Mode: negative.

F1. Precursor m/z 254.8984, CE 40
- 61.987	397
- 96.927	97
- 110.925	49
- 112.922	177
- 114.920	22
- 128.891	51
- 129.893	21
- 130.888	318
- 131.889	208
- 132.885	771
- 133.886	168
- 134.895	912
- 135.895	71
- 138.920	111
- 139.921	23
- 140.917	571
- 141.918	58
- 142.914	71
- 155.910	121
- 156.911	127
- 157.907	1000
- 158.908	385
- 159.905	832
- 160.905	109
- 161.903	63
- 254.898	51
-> Reads as inorganic or metal-containing ion. The spectrum may be mixed. Retention 7.3 min.

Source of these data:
Sample origin: Homo sapiens
Mass spectrometer: Thermo Orbitrap Exploris 120
Material: whole blood
Method: negative ion mode, C18
This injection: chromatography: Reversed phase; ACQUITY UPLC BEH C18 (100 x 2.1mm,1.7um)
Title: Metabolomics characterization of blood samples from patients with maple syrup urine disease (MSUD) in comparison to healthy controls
